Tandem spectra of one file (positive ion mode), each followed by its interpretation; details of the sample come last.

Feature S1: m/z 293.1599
70.0656;143 (C4H8N+),83.0607;167 (C4H7N2+),84.0810;88 (C5H10N+),86.0968;135 (C5H12N+)
95.0604;73 (C5H7N2+),110.0715;45 (C5H8N3+),129.1025;48 (C6H13N2O+),134.0714;62 (C7H8N3+)
136.0872;76 (C7H10N3+),137.1076;100 (C8H13N2+),139.1233;198 (C8H15N2+),202.1345;42 (C12H16N3+)
219.1609;1000 (C12H19N4+),221.1763;120 (C12H21N4+),247.1558;631 (C13H19N4O+),265.1666;61 (C13H21N4O2+)
275.1507;138 (C14H19N4O2+),293.1614;544 (precursor)
Best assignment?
Ion formula probably C14H21N4O3+. This scan alone may not settle the call. (p = 0.70). Elutes at 79 s.

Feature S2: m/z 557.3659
70.0655;152 (C4H8N+),84.0810;711 (C5H10N+),86.0965;300 (C5H12N+),116.0708;406 (C5H10NO2+)
129.1023;1000 (C6H13N2O+),185.1654;213 (C10H21N2O+),213.1606;109 (C11H21N2O2+),229.1554;151 (C11H21N2O3+)
230.1506;757 (C10H20N3O3+),238.1554;138 (C12H20N3O2+),256.1665;205 (C12H22N3O3+),311.2088;222 (C15H27N4O3+)
329.2189;445 (C15H29N4O4+),341.2543;208 (C17H33N4O3+),369.2512;306,414.3066;109 (C20H40N5O4+)
442.3035;596 (C21H40N5O5+),557.3678;136 (precursor)
What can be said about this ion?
Tentatively CCC(C)C(NC(=O)C(NC(=O)C(CCCCN)NC(=O)C(N)C(C)O)C(C)C)C(=O)N1CCCC1C(=O)O or a related isomer (C26H48N6O7, [M+H]+). (p = 0.51). Elutes at 93 s.
Possible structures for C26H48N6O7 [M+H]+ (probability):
  CCC(C)C(NC(=O)C(NC(=O)C(CCCCN)NC(=O)C(N)C(C)O)C(C)C)C(=O)N1CCCC1C(=O)O, p=0.14
  not listed, p=0.86

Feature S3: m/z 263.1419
56.0500;26,70.0655;539 (C4H8N+),84.0811;38,86.0967;1000 (C5H12N+)
104.0529;63 (C4H10NS+),120.0810;21,129.1026;31,133.0322;26
147.1129;25,150.0585;152 (C5H12NO2S+),157.1340;132 (C8H17N2O+),169.1342;30
244.1657;51,263.1405;144 (precursor)
Identity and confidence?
C11H23N2O3S+; most likely C11H22N2O3S as [M+H]+. No structure assigned. Likely class: Carboxylic acids and derivatives. (p = 0.95). Elutes at 82 s.
Possible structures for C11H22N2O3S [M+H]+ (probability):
  Leu-met, CSCCC(NC(=O)C(N)CC(C)C)C(=O)O, p=0.17
  H-Ile-Met-OH, CCC(C)C(N)C(=O)NC(CCSC)C(=O)O, p=0.07
  not listed, p=0.76

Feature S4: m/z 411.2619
70.0656;371 (C4H8N+),72.0812;105 (C4H10N+),116.0708;151 (C5H10NO2+),171.1495;63 (C9H19N2O+)
188.0714;29,189.0740;31,199.1438;27,213.1237;1000 (C10H17N2O3+)
Identity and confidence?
Likely CC(C)C(N)C(=O)NC(C(=O)N1CCCC1C(=O)N1CCCC1C(=O)O)C(C)C or a close isomer (C20H34N4O5, [M+H]+). Likely class: Polypeptides. (p = 0.76). Elutes at 93 s.
Possible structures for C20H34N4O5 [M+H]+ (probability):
  CC(C)C(N)C(=O)NC(C(=O)N1CCCC1C(=O)N1CCCC1C(=O)O)C(C)C, p=0.76
  not listed, p=0.24

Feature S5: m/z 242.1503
69.0703;25,70.0655;81 (C4H8N+),84.0446;290 (C4H6NO+),86.0966;742 (C5H12N+)
113.0710;23,129.0660;246 (C5H9N2O2+),141.0658;71 (C6H9N2O2+),169.1333;31
197.1286;1000 (C10H17N2O2+),201.1238;41 (C9H17N2O3+),225.1237;936 (C11H17N2O3+),242.1506;35 (precursor)
What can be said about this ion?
Tentatively CC(C)CC1NC(=O)C(CCC(N)=O)NC1=O or a related isomer (C11H19N3O3, [M+H]+). Likely class: Carboxylic acids and derivatives. (p = 0.64). Elutes at 88 s.
Possible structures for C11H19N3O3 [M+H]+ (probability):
  CC(C)CC1NC(=O)C(CCC(N)=O)NC1=O, p=0.64
  3-(5-butan-2-yl-3,6-dioxopiperazin-2-yl)propanamide, CCC(C)C1NC(=O)C(CCC(N)=O)NC1=O (in silico), p=0.03
  not listed, p=0.33

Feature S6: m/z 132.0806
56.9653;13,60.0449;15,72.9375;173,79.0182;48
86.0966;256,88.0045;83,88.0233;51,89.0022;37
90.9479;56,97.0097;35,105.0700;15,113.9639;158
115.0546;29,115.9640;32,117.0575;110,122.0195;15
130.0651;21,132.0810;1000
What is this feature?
Ion formula probably C9H10N+. May be an in-source fragment. Elutes at 94 s.

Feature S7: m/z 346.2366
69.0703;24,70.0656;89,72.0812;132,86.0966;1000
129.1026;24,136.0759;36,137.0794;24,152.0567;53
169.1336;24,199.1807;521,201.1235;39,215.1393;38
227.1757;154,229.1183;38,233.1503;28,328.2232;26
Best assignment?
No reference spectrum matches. Formula: undetermined. Fragments with one fitting formula: 86.0966 C5H12N+, 72.0812 C4H10N+, 70.0656 C4H8N+. Elutes at 84 s.

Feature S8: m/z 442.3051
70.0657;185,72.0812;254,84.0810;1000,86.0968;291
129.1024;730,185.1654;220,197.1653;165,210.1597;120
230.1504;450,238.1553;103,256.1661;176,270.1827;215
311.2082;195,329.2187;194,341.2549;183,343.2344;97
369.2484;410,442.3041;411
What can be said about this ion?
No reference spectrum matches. Formula: undetermined. Fragments with one fitting formula: 129.1024 C6H13N2O+, 86.0968 C5H12N+, 84.0810 C5H10N+, 72.0812 C4H10N+, 70.0657 C4H8N+. Elutes at 94 s.

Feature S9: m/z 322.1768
55.0548;27,72.0812;598 (C4H10N+),86.0964;27,120.0809;1000 (C8H10N+)
219.1495;500 (C13H19N2O+),223.1081;345 (C11H15N2O3+),247.1446;157 (C14H19N2O2+),322.1774;25 (precursor)
Identity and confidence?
Likely Val-Phe-Gly, CC(C)C(N)C(=O)NC(Cc1ccccc1)C(=O)NCC(=O)O or a close isomer (C16H23N3O4, [M+H]+). Likely class: Polypeptides. (p = 0.73). Elutes at 93 s.
Possible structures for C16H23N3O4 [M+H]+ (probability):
  Val-Phe-Gly, CC(C)C(N)C(=O)NC(Cc1ccccc1)C(=O)NCC(=O)O, p=0.73
  not listed, p=0.27

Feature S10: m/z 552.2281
70.0655;507 (C4H8N+),136.0759;593 (C8H10NO+),159.0771;47 (C6H11N2O3+),185.0923;22
187.0716;38,203.1029;1000 (C8H15N2O4+),366.1662;29
Which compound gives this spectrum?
Tentatively CC(NC(=O)C(N)CC(=O)O)C(=O)NC(Cc1ccc(O)cc1)C(=O)N1CCCC1C(=O)NC(CO)C(=O)O or a related isomer (C24H33N5O10, [M+H]+). Likely class: Polypeptides. (p = 0.52). Elutes at 87 s.
Possible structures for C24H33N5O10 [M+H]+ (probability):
  CC(NC(=O)C(N)CC(=O)O)C(=O)NC(Cc1ccc(O)cc1)C(=O)N1CCCC1C(=O)NC(CO)C(=O)O, p=0.24
  NCC(=O)NC(CCC(=O)O)C(=O)NC(Cc1ccc(O)cc1)C(=O)N1CCCC1C(=O)NC(CO)C(=O)O (in silico), p=0.03
  not listed, p=0.73

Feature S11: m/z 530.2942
70.0657;195 (C4H8N+),72.0812;1000 (C4H10N+),86.0967;365 (C5H12N+),129.1023;211 (C6H13N2O+)
133.0607;131 (C4H9N2O3+),143.1177;116 (C7H15N2O+),147.0770;327 (C5H11N2O3+),157.0971;109 (C7H13N2O2+)
171.1131;276 (C8H15N2O2+),209.0548;94,225.1596;111 (C12H21N2O2+),226.0826;197 (C9H12N3O4+)
227.0662;197 (C9H11N2O5+),229.1552;111 (C11H21N2O3+),244.0940;374,261.1195;563 (C9H17N4O5+)
384.2224;94,530.2952;112 (precursor)
What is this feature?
C22H40N7O8+; most likely C22H39N7O8 as [M+H]+. No structure assigned. Likely class: Polypeptides. This scan alone may not settle the call. (p = 0.88). Elutes at 80 s.

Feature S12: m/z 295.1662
86.0966;1000 (C5H12N+),136.0759;394 (C8H10NO+),165.0550;66 (C9H9O3+),182.0814;116 (C9H12NO3+)
249.1606;23,295.1653;77 (precursor)
What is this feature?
Tentatively H-Leu-Tyr-OH, CC(C)CC(N)C(=O)NC(Cc1ccc(O)cc1)C(=O)O or a related isomer (C15H22N2O4, [M+H]+). Likely class: Carboxylic acids and derivatives. (p = 0.65). Elutes at 90 s.
Possible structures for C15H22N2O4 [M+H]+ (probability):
  H-Leu-Tyr-OH, CC(C)CC(N)C(=O)NC(Cc1ccc(O)cc1)C(=O)O, p=0.65
  Ile-Tyr, CCC(C)C(N)C(=O)NC(Cc1ccc(O)cc1)C(=O)O, p=0.11
  not listed, p=0.24

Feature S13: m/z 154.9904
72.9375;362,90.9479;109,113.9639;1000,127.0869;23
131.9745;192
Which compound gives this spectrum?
Likely inorganic or metal-containing ion. (p = 0.80). Elutes at 87 s.

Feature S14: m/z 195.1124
70.0656;249 (C4H8N+),72.0811;8,84.0447;7,89.0599;82
98.0601;75 (C5H8NO+),110.0709;6,112.9666;9,125.0712;23 (C6H9N2O+)
128.9505;6,133.0859;19,138.0665;57,145.0286;7
149.0127;5,166.9956;7,167.1182;43 (C9H15N2O+),170.9271;5
177.0546;12,195.1131;1000 (precursor)
Best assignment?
C10H15N2O2+; most likely C10H14N2O2 as [M+H]+. No structure assigned. Likely class: Carboxylic acids and derivatives. (p = 0.82). Elutes at 76 s.
Possible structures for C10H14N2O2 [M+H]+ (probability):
  O=C1C2CCCN2C(=O)C2CCCN12, p=0.34
  C=CCC1NC(=O)C2CCCN2C1=O, p=0.04
  not listed, p=0.62

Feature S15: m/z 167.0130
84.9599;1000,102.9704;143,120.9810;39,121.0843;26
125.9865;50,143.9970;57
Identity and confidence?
Likely inorganic or metal-containing ion. (p = 0.80). Elutes at 89 s.

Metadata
Sample origin: Eggerthella sp
Acquired on: Q Exactive
Medium: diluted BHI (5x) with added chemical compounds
Extract: methanol-water (4:1)
Method: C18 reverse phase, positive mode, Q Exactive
Setting: anaerobic culture
Time: 120 h
Title: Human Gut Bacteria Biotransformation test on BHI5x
